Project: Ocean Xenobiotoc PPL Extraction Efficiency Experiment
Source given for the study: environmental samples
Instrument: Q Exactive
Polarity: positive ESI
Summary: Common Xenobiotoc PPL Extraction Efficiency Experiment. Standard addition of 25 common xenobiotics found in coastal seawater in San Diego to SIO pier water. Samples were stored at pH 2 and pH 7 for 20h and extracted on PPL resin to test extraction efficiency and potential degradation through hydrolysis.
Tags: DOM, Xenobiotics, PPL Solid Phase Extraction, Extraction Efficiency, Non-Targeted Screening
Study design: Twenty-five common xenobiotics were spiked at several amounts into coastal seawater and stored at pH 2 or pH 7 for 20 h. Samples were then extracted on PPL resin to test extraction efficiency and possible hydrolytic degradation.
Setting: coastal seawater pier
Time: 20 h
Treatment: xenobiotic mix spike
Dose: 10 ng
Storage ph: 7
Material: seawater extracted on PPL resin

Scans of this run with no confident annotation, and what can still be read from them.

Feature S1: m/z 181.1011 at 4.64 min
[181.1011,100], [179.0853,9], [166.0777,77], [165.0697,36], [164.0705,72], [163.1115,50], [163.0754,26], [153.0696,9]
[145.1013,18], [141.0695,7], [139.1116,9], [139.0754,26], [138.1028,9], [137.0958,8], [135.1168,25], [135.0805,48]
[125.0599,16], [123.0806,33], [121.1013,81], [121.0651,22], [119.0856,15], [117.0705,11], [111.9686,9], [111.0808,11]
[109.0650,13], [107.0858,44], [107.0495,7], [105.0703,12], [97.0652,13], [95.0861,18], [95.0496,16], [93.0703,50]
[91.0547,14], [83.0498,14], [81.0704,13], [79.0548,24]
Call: Tentative composition C14H13+.

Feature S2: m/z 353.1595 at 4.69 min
[353.1596,100] "C18H25O7+ (precursor)", [336.1481,27], [335.1514,63], [317.1399,48] "C18H21O5+", [307.1568,21], [299.1288,25] "C18H19O4+", [289.1449,39] "C17H21O4+", [271.1340,35] "C17H19O3+"
[243.1378,31] "C16H19O2+", [229.1216,31], [215.1071,20] "C14H15O2+", [203.1428,20] "C14H19O+", [187.1119,28] "C13H15O+", [183.1164,20] "C14H15+", [173.0626,47], [171.1166,21] "C13H15+"
[165.0912,21] "C10H13O2+", [163.0755,19] "C10H11O2+", [161.0961,31] "C11H13O+", [159.1173,23] "C12H15+", [157.1011,23] "C12H13+", [147.0802,20] "C10H11O+", [145.1012,25] "C11H13+", [135.0805,20] "C9H11O+"
[131.0857,20] "C10H11+", [125.0599,42] "C7H9O2+", [123.0807,19] "C8H11O+", [119.0857,30] "C9H11+", [109.0651,26] "C7H9O+", [107.0859,24] "C8H11+", [105.0704,23] "C8H9+", [97.0652,19] "C6H9O+"
[95.0497,21] "C6H7O+", [93.0703,23] "C7H9+", [83.0497,26] "C5H7O+", [79.0548,41] "C6H7+"
Call: Ion C18H25O7+, likely [M+H]+ of C18H24O7; structure open.

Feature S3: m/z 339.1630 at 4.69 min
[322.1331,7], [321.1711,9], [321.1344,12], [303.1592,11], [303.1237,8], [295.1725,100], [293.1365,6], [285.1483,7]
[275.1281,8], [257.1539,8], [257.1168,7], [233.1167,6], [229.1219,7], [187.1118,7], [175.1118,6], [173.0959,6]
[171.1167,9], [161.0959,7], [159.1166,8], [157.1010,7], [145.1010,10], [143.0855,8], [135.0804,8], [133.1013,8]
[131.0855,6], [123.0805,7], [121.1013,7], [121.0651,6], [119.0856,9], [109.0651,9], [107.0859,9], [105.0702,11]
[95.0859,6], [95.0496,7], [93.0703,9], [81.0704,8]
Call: Tentative composition C17H24NO6+. What was isolated is the M+1 isotope of that ion.
